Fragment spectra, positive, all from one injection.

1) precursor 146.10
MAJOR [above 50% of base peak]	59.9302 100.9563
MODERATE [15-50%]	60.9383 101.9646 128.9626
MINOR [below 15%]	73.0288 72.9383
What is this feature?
Reads as inorganic or metal-containing ion. Confidence 0.80. Retention 16.3 min.

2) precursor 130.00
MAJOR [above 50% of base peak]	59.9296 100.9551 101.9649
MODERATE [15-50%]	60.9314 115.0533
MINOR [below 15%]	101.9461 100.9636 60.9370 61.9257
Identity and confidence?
Reads as inorganic or metal-containing ion. Confidence 0.80. Retention 16.3 min.

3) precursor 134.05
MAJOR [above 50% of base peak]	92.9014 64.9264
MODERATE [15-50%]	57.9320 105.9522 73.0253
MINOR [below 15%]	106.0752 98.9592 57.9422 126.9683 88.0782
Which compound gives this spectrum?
Reads as inorganic or metal-containing ion. Confidence 0.80. Retention 16.3 min.

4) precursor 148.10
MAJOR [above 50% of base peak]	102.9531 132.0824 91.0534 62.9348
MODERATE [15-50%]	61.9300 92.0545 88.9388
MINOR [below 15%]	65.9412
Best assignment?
Reads as inorganic or metal-containing ion. Confidence 0.80. Retention 16.3 min.

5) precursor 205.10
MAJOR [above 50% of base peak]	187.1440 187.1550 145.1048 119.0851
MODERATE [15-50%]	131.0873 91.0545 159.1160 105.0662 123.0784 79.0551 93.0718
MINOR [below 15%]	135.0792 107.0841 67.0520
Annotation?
Fragments with one fitting formula: 105.0662 C3H9N2O2+, 91.0545 C7H7+. No formula scored well. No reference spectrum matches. The spectrum may be mixed. Retention 16.3 min.

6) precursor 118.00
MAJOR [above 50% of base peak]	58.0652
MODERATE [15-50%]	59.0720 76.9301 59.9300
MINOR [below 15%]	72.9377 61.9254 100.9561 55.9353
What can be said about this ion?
Reads as inorganic or metal-containing ion. A better scan would help confirm this. Confidence 0.78. Retention 16.3 min.

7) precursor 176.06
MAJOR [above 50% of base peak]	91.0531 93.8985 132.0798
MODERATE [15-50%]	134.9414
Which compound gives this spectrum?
Reads as inorganic or metal-containing ion. A better scan would help confirm this. Confidence 0.78. Retention 16.3 min.

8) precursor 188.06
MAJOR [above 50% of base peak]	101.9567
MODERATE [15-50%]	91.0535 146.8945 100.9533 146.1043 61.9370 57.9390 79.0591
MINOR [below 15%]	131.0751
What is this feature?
Reads as inorganic or metal-containing ion. A better scan would help confirm this. Confidence 0.78. Retention 16.3 min.

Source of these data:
Species: Mus musculus
Acquired on: ABI Sciex 5600 TripleTOF
Preparation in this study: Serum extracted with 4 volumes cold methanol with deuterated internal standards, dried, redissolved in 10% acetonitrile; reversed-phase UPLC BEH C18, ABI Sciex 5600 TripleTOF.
Material: serum
Treatment: none (chow diet)
Genotype: wild type
Sample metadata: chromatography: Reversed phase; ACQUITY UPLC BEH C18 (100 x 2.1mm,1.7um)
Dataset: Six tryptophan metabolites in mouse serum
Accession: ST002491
